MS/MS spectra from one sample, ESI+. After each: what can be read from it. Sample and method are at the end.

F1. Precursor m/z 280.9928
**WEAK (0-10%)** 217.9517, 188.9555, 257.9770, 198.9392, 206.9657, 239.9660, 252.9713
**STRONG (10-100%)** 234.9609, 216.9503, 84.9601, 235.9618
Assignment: Reads as inorganic or metal-containing ion. Confidence 0.80. tR 42 s.

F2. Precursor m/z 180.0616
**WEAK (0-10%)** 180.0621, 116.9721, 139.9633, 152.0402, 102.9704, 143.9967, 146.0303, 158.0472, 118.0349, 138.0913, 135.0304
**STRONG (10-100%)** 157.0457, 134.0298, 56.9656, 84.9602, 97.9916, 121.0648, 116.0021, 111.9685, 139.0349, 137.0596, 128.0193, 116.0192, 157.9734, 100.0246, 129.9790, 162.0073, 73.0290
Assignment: Low-mass fragments fit 121.0648 C8H9O+. Formula: undetermined. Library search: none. tR 41 s.

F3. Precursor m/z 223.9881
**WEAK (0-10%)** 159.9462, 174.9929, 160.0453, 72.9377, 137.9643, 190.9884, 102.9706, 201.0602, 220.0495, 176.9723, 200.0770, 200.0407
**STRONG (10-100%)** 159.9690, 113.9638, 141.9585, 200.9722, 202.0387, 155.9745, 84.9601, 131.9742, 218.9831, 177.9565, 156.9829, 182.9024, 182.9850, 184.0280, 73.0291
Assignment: Reads as inorganic or metal-containing ion. Confidence 0.80. tR 42 s.

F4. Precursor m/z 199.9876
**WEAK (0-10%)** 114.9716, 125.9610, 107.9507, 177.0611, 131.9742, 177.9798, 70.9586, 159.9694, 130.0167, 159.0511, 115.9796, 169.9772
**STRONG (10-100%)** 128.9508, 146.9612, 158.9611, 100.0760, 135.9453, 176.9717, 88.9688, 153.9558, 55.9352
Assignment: Reads as inorganic or metal-containing ion. Confidence 0.80. tR 42 s.

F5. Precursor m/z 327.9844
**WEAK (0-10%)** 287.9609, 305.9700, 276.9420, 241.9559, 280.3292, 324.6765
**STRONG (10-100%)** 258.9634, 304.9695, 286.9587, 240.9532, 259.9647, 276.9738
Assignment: Reads as inorganic or metal-containing ion. Confidence 0.80. tR 44 s.

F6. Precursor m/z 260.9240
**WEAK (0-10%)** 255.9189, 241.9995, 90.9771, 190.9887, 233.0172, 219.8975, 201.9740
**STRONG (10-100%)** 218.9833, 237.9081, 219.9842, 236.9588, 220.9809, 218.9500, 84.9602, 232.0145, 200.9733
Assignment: Reads as inorganic or metal-containing ion. Confidence 0.80. tR 44 s.

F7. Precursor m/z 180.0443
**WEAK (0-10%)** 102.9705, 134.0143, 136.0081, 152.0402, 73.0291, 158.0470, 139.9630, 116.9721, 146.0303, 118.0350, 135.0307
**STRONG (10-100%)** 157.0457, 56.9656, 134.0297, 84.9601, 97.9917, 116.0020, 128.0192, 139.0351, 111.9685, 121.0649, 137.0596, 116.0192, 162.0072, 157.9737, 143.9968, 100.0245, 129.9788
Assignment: Low-mass fragments fit 73.0291 C3H5O2+. Formula: undetermined. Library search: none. tR 43 s.

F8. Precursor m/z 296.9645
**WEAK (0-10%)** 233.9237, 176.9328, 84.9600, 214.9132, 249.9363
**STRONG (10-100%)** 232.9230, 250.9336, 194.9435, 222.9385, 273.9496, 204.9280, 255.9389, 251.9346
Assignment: Reads as inorganic or metal-containing ion. Confidence 0.80. tR 42 s.

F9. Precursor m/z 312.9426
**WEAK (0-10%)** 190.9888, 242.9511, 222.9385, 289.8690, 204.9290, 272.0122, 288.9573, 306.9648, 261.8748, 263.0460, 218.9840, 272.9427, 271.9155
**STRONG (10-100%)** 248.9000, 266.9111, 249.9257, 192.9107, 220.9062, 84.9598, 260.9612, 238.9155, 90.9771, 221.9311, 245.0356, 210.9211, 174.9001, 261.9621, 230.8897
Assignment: Reads as inorganic or metal-containing ion. Confidence 0.80. tR 44 s.

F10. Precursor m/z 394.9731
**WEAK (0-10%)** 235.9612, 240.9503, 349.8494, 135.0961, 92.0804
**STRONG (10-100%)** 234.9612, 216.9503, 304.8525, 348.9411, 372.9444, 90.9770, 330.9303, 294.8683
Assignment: Reads as inorganic or metal-containing ion. Confidence 0.80. tR 44 s.

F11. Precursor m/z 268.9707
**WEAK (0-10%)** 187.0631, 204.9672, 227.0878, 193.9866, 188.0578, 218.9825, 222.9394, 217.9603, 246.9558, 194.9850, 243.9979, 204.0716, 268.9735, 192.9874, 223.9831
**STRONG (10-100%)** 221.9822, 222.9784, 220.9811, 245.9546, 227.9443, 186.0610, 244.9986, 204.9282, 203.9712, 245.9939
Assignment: Reads as inorganic or metal-containing ion. Confidence 0.65. tR 42 s.

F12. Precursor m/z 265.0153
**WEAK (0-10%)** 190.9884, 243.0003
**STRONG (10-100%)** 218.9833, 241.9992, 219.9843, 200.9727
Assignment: Reads as inorganic or metal-containing ion. Confidence 0.80. tR 43 s.

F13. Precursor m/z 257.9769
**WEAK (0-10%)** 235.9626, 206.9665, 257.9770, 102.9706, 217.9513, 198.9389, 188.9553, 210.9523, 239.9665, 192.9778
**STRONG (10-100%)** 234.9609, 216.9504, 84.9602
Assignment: Reads as inorganic or metal-containing ion. Confidence 0.80. tR 42 s.

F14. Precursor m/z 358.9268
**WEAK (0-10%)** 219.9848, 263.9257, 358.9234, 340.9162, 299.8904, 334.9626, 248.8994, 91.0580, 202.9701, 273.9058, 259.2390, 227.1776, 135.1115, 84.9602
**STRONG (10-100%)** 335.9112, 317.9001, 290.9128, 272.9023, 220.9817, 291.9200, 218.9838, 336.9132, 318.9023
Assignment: Reads as inorganic or metal-containing ion. Confidence 0.65. tR 43 s.

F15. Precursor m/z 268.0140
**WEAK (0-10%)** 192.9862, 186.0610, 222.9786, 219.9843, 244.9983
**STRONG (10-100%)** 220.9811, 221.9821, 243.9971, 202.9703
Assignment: Reads as inorganic or metal-containing ion. Confidence 0.80. tR 43 s.

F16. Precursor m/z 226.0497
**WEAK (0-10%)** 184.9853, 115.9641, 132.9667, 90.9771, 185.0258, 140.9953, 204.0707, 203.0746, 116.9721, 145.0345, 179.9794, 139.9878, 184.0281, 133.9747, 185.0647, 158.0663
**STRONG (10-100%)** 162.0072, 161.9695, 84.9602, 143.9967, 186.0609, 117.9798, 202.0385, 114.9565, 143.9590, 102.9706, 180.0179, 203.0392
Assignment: Likely calcium adduct ion: CaC7H12N3O3+. Confidence 0.57. tR 44 s.

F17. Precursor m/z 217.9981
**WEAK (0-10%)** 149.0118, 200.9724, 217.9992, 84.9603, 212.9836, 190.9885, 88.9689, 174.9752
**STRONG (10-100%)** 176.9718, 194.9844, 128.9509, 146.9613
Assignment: Reads as inorganic or metal-containing ion. Confidence 0.80. tR 43 s.

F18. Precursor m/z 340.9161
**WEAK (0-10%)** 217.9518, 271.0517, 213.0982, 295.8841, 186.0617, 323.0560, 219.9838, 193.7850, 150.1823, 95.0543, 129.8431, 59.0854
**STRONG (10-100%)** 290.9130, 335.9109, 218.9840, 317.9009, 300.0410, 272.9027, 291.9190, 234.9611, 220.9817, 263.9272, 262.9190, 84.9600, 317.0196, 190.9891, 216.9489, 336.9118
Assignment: Reads as inorganic or metal-containing ion. Confidence 0.65. tR 43 s.

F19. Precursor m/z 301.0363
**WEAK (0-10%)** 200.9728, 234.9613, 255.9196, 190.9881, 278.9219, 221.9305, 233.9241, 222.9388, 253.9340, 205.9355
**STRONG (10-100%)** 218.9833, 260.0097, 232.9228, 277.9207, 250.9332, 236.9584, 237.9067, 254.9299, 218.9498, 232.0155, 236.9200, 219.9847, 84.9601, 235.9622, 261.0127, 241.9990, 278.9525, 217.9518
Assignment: Reads as inorganic or metal-containing ion. Confidence 0.65. tR 43 s.

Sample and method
The study covers: Maribacter ulvicola strain DSM 15366, Algoriphagus sp. PR1, Zobellia uliginosa, Labrenzia sp. 011
Medium: marine broth
Extract: SPE with methanol steps (20, 50, 100%)
Study: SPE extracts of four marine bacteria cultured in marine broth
Keywords: Marine bacteria
